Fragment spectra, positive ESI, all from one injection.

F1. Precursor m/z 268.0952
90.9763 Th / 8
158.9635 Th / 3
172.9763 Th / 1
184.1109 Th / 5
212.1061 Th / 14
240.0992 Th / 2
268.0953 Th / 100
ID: Tentative composition C16H14NO3+. Observed at 5.3 min.
Possible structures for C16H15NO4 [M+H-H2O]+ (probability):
Coumarin 343, O=C(O)c1cc2cc3c4c(c2oc1=O)CCCN4CCC3: 30%
other: 70%
Peak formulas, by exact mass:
268.0953: precursor
212.1061: C14H14NO+ loss of C2O2
184.1109: C13H14N+ loss of C3O3

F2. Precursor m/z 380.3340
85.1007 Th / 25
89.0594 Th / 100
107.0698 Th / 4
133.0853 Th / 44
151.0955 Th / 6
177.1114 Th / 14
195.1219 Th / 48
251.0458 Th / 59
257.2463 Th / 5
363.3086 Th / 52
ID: Likely 3,6,9,12-Tetraoxatetracosan-1-ol, CCCCCCCCCCCCOCCOCCOCCOCCO or a close isomer (C20H42O5, [M+NH4]+). Observed at 5.6 min.
Possible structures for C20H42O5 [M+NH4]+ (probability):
3,6,9,12-Tetraoxatetracosan-1-ol, CCCCCCCCCCCCOCCOCCOCCOCCO: 72%
2-[2-[2-[2-(5-methylundecoxy)ethoxy]ethoxy]ethoxy]ethanol, CCCCCCC(C)CCCCOCCOCCOCCOCCO: 3%
other: 25%
Peak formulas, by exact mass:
363.3086: C20H43O5+ loss of NH3
195.1219: C8H19O5+
151.0955: C6H15O4+
107.0698: C4H11O3+
85.1007: C6H13+

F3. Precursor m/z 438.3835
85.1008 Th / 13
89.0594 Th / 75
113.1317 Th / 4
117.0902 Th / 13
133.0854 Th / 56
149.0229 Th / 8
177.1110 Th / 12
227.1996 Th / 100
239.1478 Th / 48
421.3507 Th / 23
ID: Not annotated. Observed at 5.7 min.

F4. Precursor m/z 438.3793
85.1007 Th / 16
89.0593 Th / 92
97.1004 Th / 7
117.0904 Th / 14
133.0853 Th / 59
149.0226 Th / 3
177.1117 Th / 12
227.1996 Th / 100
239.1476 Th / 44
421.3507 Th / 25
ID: C23H52NO6+; most likely C23H48O6 as [M+NH4]+. No structure assigned. A better scan would help confirm this. Observed at 5.7 min.
Possible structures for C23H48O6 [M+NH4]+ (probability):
2-[2-[2-[2-(2-tridecoxyethoxy)ethoxy]ethoxy]ethoxy]ethanol, CCCCCCCCCCCCCOCCOCCOCCOCCOCCO: 30%
other: 70%
Peak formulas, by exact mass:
421.3507: C23H49O6+ loss of NH3
239.1476: C10H23O6+
227.1996: C14H27O2+
117.0904: C6H13O2+
97.1004: C7H13+
85.1007: C6H13+

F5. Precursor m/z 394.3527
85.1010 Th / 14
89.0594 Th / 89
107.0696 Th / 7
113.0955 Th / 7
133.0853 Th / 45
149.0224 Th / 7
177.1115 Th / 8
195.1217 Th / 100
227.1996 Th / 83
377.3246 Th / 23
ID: [M+NH4]+ of C21H44O5; a weak lead is 2-[2-[2-(2-tridecoxyethoxy)ethoxy]ethoxy]ethanol, CCCCCCCCCCCCCOCCOCCOCCOCCO or something close to it. Likely class: Organooxygen compounds. Observed at 5.7 min.
Possible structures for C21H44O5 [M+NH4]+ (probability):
2-[2-[2-(2-tridecoxyethoxy)ethoxy]ethoxy]ethanol, CCCCCCCCCCCCCOCCOCCOCCOCCO: 53%
other: 47%
Peak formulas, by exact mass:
377.3246: C21H45O5+ loss of NH3
195.1217: C8H19O5+
113.0955: C7H13O+
107.0696: C4H11O3+
85.1010: C6H13+

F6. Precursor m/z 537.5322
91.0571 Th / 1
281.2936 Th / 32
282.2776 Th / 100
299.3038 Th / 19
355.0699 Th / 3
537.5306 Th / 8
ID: Likely N-[2-(hexadecanoylamino)ethyl]hexadecanamide, CCCCCCCCCCCCCCCC(=O)NCCNC(=O)CCCCCCCCCCCCCCC or a close isomer (C34H68N2O2, [M+H]+). Likely class: Fatty Acyls. Observed at 5.9 min.
Possible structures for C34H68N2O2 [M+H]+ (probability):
N-[2-(hexadecanoylamino)ethyl]hexadecanamide, CCCCCCCCCCCCCCCC(=O)NCCNC(=O)CCCCCCCCCCCCCCC: 73%
2-hexyl-N-[2-(2-hexyldecanoylamino)ethyl]decanamide, CCCCCCCCC(CCCCCC)C(=O)NCCNC(=O)C(CCCCCC)CCCCCCCC: 4%
other: 23%
Peak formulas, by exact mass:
537.5306: precursor
299.3038: C18H39N2O+
282.2776: C18H36NO+
281.2936: C18H37N2+

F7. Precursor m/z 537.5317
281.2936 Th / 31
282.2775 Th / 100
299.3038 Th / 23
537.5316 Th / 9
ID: Likely N-[2-(hexadecanoylamino)ethyl]hexadecanamide, CCCCCCCCCCCCCCCC(=O)NCCNC(=O)CCCCCCCCCCCCCCC or a close isomer (C34H68N2O2, [M+H]+). Observed at 6.1 min.
Possible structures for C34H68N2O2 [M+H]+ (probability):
N-[2-(hexadecanoylamino)ethyl]hexadecanamide, CCCCCCCCCCCCCCCC(=O)NCCNC(=O)CCCCCCCCCCCCCCC: 73%
2-hexyl-N-[2-(2-hexyldecanoylamino)ethyl]decanamide, CCCCCCCCC(CCCCCC)C(=O)NCCNC(=O)C(CCCCCC)CCCCCCCC: 4%
other: 23%
Peak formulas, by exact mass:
537.5316: precursor
299.3038: C18H39N2O+
282.2775: C18H36NO+
281.2936: C18H37N2+

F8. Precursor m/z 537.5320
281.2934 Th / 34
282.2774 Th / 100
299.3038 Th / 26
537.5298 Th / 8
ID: Likely N-[2-(hexadecanoylamino)ethyl]hexadecanamide, CCCCCCCCCCCCCCCC(=O)NCCNC(=O)CCCCCCCCCCCCCCC or a close isomer (C34H68N2O2, [M+H]+). Observed at 6.3 min.
Possible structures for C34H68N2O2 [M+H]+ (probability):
N-[2-(hexadecanoylamino)ethyl]hexadecanamide, CCCCCCCCCCCCCCCC(=O)NCCNC(=O)CCCCCCCCCCCCCCC: 73%
2-hexyl-N-[2-(2-hexyldecanoylamino)ethyl]decanamide, CCCCCCCCC(CCCCCC)C(=O)NCCNC(=O)C(CCCCCC)CCCCCCCC: 4%
other: 23%
Peak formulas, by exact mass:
537.5298: precursor
299.3038: C18H39N2O+
282.2774: C18H36NO+
281.2934: C18H37N2+

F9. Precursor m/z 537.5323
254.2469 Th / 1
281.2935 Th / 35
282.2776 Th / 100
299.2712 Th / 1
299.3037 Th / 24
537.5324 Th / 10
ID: Likely N-[2-(hexadecanoylamino)ethyl]hexadecanamide, CCCCCCCCCCCCCCCC(=O)NCCNC(=O)CCCCCCCCCCCCCCC or a close isomer (C34H68N2O2, [M+H]+). Observed at 6.4 min.
Possible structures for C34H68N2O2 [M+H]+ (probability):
N-[2-(hexadecanoylamino)ethyl]hexadecanamide, CCCCCCCCCCCCCCCC(=O)NCCNC(=O)CCCCCCCCCCCCCCC: 73%
2-hexyl-N-[2-(2-hexyldecanoylamino)ethyl]decanamide, CCCCCCCCC(CCCCCC)C(=O)NCCNC(=O)C(CCCCCC)CCCCCCCC: 4%
other: 23%
Peak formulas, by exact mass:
537.5324: precursor
299.3037: C18H39N2O+
282.2776: C18H36NO+
281.2935: C18H37N2+

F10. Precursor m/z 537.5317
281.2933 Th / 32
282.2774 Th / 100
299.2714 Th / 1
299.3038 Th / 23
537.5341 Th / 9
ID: Likely N-[2-(hexadecanoylamino)ethyl]hexadecanamide, CCCCCCCCCCCCCCCC(=O)NCCNC(=O)CCCCCCCCCCCCCCC or a close isomer (C34H68N2O2, [M+H]+). Likely class: Fatty Acyls. Observed at 6.4 min.
Possible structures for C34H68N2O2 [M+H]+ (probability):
N-[2-(hexadecanoylamino)ethyl]hexadecanamide, CCCCCCCCCCCCCCCC(=O)NCCNC(=O)CCCCCCCCCCCCCCC: 73%
2-hexyl-N-[2-(2-hexyldecanoylamino)ethyl]decanamide, CCCCCCCCC(CCCCCC)C(=O)NCCNC(=O)C(CCCCCC)CCCCCCCC: 4%
other: 23%
Peak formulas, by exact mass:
537.5341: precursor
299.3038: C18H39N2O+
282.2774: C18H36NO+
281.2933: C18H37N2+

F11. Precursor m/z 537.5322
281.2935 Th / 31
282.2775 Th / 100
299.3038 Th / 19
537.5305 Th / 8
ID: Likely N-[2-(hexadecanoylamino)ethyl]hexadecanamide, CCCCCCCCCCCCCCCC(=O)NCCNC(=O)CCCCCCCCCCCCCCC or a close isomer (C34H68N2O2, [M+H]+). Observed at 6.5 min.
Possible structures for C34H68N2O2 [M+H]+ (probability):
N-[2-(hexadecanoylamino)ethyl]hexadecanamide, CCCCCCCCCCCCCCCC(=O)NCCNC(=O)CCCCCCCCCCCCCCC: 73%
2-hexyl-N-[2-(2-hexyldecanoylamino)ethyl]decanamide, CCCCCCCCC(CCCCCC)C(=O)NCCNC(=O)C(CCCCCC)CCCCCCCC: 4%
other: 23%
Peak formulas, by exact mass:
537.5305: precursor
299.3038: C18H39N2O+
282.2775: C18H36NO+
281.2935: C18H37N2+

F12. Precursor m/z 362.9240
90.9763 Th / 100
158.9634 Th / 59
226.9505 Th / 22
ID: Reads as inorganic or metal-containing ion. Observed at 6.7 min.

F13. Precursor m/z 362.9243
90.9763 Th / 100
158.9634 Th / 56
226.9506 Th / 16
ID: Likely salt cluster ion: C5H5O10Na6+. Observed at 6.8 min.

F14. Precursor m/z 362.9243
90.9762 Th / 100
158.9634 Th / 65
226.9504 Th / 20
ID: Reads as inorganic or metal-containing ion. Observed at 6.9 min.

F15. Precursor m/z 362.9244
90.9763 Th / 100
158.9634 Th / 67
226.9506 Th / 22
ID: Reads as inorganic or metal-containing ion. Observed at 7.0 min.

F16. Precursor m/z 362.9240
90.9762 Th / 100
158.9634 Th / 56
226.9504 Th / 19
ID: Reads as inorganic or metal-containing ion. Observed at 7.1 min.

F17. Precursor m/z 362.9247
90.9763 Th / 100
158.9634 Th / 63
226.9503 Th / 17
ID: Likely salt cluster ion: C5H5O10Na6+. Observed at 7.1 min.

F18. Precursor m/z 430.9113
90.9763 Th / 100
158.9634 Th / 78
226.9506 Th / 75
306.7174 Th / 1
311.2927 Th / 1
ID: Likely salt cluster ion: C6H6O12Na7+. Observed at 7.2 min.

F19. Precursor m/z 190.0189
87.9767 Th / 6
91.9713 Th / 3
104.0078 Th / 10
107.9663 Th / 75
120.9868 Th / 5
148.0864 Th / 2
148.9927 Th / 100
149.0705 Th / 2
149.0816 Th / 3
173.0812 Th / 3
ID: Tentative formulas, best first: C6H9ClN3S+ 0.68. Assuming C6H9ClN3S+: fragments: 148.9927 C4H6ClN2S+, 120.9868 C4H6ClS+, 107.9663 C2H3ClNS+. Observed at 7.2 min.

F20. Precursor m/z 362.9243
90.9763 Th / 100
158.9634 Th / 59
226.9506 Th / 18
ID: Likely salt cluster ion: C5H5O10Na6+. Observed at 7.2 min.

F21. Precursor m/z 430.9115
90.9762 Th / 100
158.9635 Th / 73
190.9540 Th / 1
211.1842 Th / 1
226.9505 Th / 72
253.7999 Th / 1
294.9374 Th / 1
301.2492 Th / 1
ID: Likely salt cluster ion: C6H6O12Na7+. Observed at 7.2 min.

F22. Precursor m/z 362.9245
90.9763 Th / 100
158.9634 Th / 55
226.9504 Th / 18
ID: Reads as inorganic or metal-containing ion. Observed at 7.3 min.

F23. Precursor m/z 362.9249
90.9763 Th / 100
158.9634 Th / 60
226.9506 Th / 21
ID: Reads as inorganic or metal-containing ion. Observed at 7.4 min.

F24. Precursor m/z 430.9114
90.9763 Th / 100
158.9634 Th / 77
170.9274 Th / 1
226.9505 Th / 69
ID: Likely salt cluster ion: C6H6O12Na7+. Observed at 7.4 min.

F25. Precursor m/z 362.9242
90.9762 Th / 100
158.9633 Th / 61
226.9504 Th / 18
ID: Reads as inorganic or metal-containing ion. Observed at 7.5 min.

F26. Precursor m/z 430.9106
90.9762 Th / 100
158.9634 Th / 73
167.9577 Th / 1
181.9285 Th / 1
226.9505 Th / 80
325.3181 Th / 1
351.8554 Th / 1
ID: Reads as inorganic or metal-containing ion. Observed at 7.5 min.

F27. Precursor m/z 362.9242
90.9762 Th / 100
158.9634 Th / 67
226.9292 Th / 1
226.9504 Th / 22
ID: Reads as inorganic or metal-containing ion. Observed at 7.6 min.

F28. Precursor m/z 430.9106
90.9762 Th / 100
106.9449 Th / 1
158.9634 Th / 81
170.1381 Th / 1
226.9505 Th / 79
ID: Reads as inorganic or metal-containing ion. Observed at 7.6 min.

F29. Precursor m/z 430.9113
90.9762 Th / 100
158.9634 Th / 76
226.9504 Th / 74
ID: Likely salt cluster ion: C6H6O12Na7+. Observed at 7.7 min.

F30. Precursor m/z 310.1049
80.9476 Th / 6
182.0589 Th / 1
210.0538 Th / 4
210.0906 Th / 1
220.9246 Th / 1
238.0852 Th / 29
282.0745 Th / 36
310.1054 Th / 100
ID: Tentative composition C18H16NO4+. Observed at 7.8 min.
Peak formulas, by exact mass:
310.1054: precursor
282.0745: C16H12NO4+ loss of C2H4
238.0852: C15H12NO2+ loss of C3H4O2
210.0538: C13H8NO2+

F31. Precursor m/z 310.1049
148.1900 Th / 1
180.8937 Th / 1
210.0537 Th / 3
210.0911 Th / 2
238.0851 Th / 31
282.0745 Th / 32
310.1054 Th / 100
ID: Tentative composition C18H16NO4+. Observed at 7.9 min.
Peak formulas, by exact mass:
310.1054: precursor
282.0745: C16H12NO4+ loss of C2H4
238.0851: C15H12NO2+ loss of C3H4O2
210.0911: C14H12NO+
210.0537: C13H8NO2+

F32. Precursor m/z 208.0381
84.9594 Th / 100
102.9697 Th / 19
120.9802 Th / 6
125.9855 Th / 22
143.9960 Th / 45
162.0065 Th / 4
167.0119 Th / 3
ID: Likely calcium adduct ion: CaC7H10N3O2+. Observed at 7.9 min.

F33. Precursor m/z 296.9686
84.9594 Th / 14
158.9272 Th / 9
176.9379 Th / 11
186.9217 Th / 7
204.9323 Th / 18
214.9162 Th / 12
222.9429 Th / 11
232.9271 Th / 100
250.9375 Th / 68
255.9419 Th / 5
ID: Reads as inorganic or metal-containing ion. Observed at 7.9 min.

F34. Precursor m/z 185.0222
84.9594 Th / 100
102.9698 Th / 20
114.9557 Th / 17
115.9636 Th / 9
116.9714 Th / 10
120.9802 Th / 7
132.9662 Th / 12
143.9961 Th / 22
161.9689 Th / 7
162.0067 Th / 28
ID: Likely calcium adduct ion: CaC5H9N2O3+. Observed at 7.9 min.

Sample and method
Instrument: Q Exactive
Study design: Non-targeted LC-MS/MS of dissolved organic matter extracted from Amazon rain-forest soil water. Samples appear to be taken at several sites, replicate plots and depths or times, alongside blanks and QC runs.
Run type: pooled QC
Method: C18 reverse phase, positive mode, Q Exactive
Data set: Soil DOM
Keywords: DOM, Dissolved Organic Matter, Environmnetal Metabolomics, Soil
